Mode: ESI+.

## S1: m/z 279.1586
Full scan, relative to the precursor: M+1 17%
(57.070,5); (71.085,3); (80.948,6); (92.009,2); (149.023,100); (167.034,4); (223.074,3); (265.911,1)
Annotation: Tentatively MEHP, CCCCC(CC)COC(=O)c1ccccc1C(=O)O (C16H22O4, [M+H]+). Likely class: Benzene and substituted derivatives. Confidence 0.66. Observed at 12.4 min. CE 30.
Candidates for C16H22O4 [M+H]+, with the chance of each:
- MEHP, CCCCC(CC)COC(=O)c1ccccc1C(=O)O 66%
- Octyl hydrogen phthalate, CCCCCCCCOC(=O)c1ccccc1C(=O)O 4%
- not listed 30%

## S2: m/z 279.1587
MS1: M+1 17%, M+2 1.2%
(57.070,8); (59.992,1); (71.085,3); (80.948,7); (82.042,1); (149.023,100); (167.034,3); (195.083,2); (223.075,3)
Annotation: Fragments: 149.023 C8H5O3+, 57.070 C4H9+. Tentatively MEHP, CCCCC(CC)COC(=O)c1ccccc1C(=O)O (C16H22O4, [M+H]+). Likely class: Benzene and substituted derivatives. Confidence 0.65. Observed at 12.2 min. CE 30.
Candidates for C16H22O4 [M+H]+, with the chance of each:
- MEHP, CCCCC(CC)COC(=O)c1ccccc1C(=O)O 65%
- Octyl hydrogen phthalate, CCCCCCCCOC(=O)c1ccccc1C(=O)O 4%
- not listed 31%

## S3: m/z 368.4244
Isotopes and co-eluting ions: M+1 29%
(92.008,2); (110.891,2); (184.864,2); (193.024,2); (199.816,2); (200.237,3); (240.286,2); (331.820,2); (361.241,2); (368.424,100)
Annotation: Best ion formula, uncertain: C25H54N+. Observed at 12.1 min. CE 30.

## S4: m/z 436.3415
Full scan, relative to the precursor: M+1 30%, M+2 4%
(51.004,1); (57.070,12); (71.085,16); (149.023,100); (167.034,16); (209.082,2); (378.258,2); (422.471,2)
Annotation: Fragments: 149.023 C8H5O3+, 71.085 C5H11+. Likely formula C26H42O4 ([M+NH4]+, ion C26H46NO4+). Confidence 0.93. Observed at 12.1 min. CE 30.
Candidates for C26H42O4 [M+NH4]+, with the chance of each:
- Dinonyl phthalate, CCCCCCCCCOC(=O)c1ccccc1C(=O)OCCCCCCCCC 11%
- Octyl decyl phthalate, CCCCCCCCCCOC(=O)c1ccccc1C(=O)OCCCCCCCC 5%
- 1-O-heptyl 2-O-undecyl benzene-1,2-dicarboxylate, CCCCCCCCCCCOC(=O)c1ccccc1C(=O)OCCCCCCC 4%
- bis(2-ethylheptyl) benzene-1,2-dicarboxylate, CCCCCC(CC)COC(=O)c1ccccc1C(=O)OCC(CC)CCCCC 3%
- not listed 77%

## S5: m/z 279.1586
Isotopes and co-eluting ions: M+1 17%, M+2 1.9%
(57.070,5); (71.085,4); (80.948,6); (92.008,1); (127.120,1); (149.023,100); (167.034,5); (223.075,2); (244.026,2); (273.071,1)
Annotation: Tentatively MEHP, CCCCC(CC)COC(=O)c1ccccc1C(=O)O (C16H22O4, [M+H]+). Likely class: Benzene and substituted derivatives. Confidence 0.65. Observed at 12.6 min. CE 30.
Candidates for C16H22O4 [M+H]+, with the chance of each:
- MEHP, CCCCC(CC)COC(=O)c1ccccc1C(=O)O 65%
- Octyl hydrogen phthalate, CCCCCCCCOC(=O)c1ccccc1C(=O)O 4%
- not listed 31%

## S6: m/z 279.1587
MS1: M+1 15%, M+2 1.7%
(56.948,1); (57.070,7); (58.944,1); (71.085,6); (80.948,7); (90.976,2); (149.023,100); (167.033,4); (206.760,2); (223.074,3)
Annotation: Peaks explained: 149.023 C8H5O3+, 71.085 C5H11+, 57.070 C4H9+. Tentatively MEHP, CCCCC(CC)COC(=O)c1ccccc1C(=O)O (C16H22O4, [M+H]+). Likely class: Benzene and substituted derivatives. Confidence 0.65. Observed at 12.1 min. CE 30.
Candidates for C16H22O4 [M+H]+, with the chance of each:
- MEHP, CCCCC(CC)COC(=O)c1ccccc1C(=O)O 65%
- Octyl hydrogen phthalate, CCCCCCCCOC(=O)c1ccccc1C(=O)O 4%
- not listed 31%

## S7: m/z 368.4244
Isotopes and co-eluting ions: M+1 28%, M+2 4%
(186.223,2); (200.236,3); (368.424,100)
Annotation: Best ion formula, uncertain: C25H54N+. A better scan would help confirm this. Confidence 0.83. Observed at 12.3 min. CE 30.
Candidates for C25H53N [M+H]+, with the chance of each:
- N-dodecyl-N-methyldodecan-1-amine, CCCCCCCCCCCCN(C)CCCCCCCCCCCC 10%
- not listed 90%

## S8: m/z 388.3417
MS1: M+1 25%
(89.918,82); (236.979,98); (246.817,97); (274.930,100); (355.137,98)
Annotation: Best ion formula, uncertain: C22H46NO4+. Much of the strong signal is not assigned to this ion. Observed at 12.5 min. CE 30.

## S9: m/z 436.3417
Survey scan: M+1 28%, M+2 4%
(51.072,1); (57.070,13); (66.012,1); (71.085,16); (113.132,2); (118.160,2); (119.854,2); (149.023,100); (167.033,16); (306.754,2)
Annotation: Likely formula C26H42O4 ([M+NH4]+, ion C26H46NO4+). Likely class: Benzene and substituted derivatives. Confidence 0.93. Observed at 12.4 min. CE 30.
Candidates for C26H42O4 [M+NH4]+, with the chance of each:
- Dinonyl phthalate, CCCCCCCCCOC(=O)c1ccccc1C(=O)OCCCCCCCCC 11%
- Octyl decyl phthalate, CCCCCCCCCCOC(=O)c1ccccc1C(=O)OCCCCCCCC 5%
- 1-O-heptyl 2-O-undecyl benzene-1,2-dicarboxylate, CCCCCCCCCCCOC(=O)c1ccccc1C(=O)OCCCCCCC 4%
- bis(2-ethylheptyl) benzene-1,2-dicarboxylate, CCCCCC(CC)COC(=O)c1ccccc1C(=O)OCC(CC)CCCCC 3%
- not listed 77%

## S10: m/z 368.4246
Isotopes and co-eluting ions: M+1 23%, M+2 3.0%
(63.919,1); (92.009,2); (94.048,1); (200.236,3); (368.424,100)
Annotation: Best ion formula, uncertain: C25H54N+. Observed at 12.5 min. CE 30.

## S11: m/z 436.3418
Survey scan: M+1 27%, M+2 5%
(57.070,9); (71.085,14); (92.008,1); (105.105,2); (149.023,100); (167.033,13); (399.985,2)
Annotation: Likely formula C26H42O4 ([M+NH4]+, ion C26H46NO4+). Likely class: Benzene and substituted derivatives. Confidence 0.93. Observed at 12.2 min. CE 30.
Candidates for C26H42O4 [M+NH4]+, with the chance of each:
- Dinonyl phthalate, CCCCCCCCCOC(=O)c1ccccc1C(=O)OCCCCCCCCC 11%
- Octyl decyl phthalate, CCCCCCCCCCOC(=O)c1ccccc1C(=O)OCCCCCCCC 5%
- 1-O-heptyl 2-O-undecyl benzene-1,2-dicarboxylate, CCCCCCCCCCCOC(=O)c1ccccc1C(=O)OCCCCCCC 4%
- bis(2-ethylheptyl) benzene-1,2-dicarboxylate, CCCCCC(CC)COC(=O)c1ccccc1C(=O)OCC(CC)CCCCC 3%
- not listed 77%

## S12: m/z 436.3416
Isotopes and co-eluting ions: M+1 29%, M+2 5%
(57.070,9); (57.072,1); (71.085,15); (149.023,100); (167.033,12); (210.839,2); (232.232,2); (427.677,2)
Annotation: Assigned ions: 167.033 C8H7O4+, 149.023 C8H5O3+, 71.085 C5H11+, 57.070 C4H9+. Likely formula C26H42O4 ([M+NH4]+, ion C26H46NO4+). Confidence 0.93. Observed at 12.3 min. CE 30.
Candidates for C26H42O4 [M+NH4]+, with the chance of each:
- Dinonyl phthalate, CCCCCCCCCOC(=O)c1ccccc1C(=O)OCCCCCCCCC 11%
- Octyl decyl phthalate, CCCCCCCCCCOC(=O)c1ccccc1C(=O)OCCCCCCCC 5%
- 1-O-heptyl 2-O-undecyl benzene-1,2-dicarboxylate, CCCCCCCCCCCOC(=O)c1ccccc1C(=O)OCCCCCCC 4%
- bis(2-ethylheptyl) benzene-1,2-dicarboxylate, CCCCCC(CC)COC(=O)c1ccccc1C(=O)OCC(CC)CCCCC 3%
- not listed 77%

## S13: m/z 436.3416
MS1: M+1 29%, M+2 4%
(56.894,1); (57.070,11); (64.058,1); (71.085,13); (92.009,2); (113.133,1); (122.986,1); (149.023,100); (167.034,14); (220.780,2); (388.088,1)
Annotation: Likely formula C26H42O4 ([M+NH4]+, ion C26H46NO4+). Likely class: Benzene and substituted derivatives. Confidence 0.93. Observed at 12.5 min. CE 30.
Candidates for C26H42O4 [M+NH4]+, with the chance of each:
- Dinonyl phthalate, CCCCCCCCCOC(=O)c1ccccc1C(=O)OCCCCCCCCC 11%
- Octyl decyl phthalate, CCCCCCCCCCOC(=O)c1ccccc1C(=O)OCCCCCCCC 5%
- 1-O-heptyl 2-O-undecyl benzene-1,2-dicarboxylate, CCCCCCCCCCCOC(=O)c1ccccc1C(=O)OCCCCCCC 4%
- bis(2-ethylheptyl) benzene-1,2-dicarboxylate, CCCCCC(CC)COC(=O)c1ccccc1C(=O)OCC(CC)CCCCC 3%
- not listed 77%

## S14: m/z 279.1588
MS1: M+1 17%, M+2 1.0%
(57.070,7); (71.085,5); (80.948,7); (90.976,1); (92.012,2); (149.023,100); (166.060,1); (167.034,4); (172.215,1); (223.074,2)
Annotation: Fragment formulas: 149.023 C8H5O3+, 71.085 C5H11+, 57.070 C4H9+. Tentatively MEHP, CCCCC(CC)COC(=O)c1ccccc1C(=O)O (C16H22O4, [M+H]+). Likely class: Benzene and substituted derivatives. Confidence 0.65. Observed at 12.5 min. CE 30.
Candidates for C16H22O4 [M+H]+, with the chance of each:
- MEHP, CCCCC(CC)COC(=O)c1ccccc1C(=O)O 65%
- Octyl hydrogen phthalate, CCCCCCCCOC(=O)c1ccccc1C(=O)O 4%
- not listed 31%

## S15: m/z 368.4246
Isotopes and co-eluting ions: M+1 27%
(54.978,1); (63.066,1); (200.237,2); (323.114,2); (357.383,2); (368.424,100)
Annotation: The ion is C25H54N+. Observed at 12.2 min. CE 30.

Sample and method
Organism: Mus musculus
MS platform: Thermo Q Exactive Orbitrap
Dose: 100 uM
Material: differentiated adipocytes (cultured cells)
Time: 96 h
Genotype: Bckdha knockout
Treatment: iso-FA 16:0[D7] tracer
Cobalamin: 500 nM
Strain: 3T3-L1
Data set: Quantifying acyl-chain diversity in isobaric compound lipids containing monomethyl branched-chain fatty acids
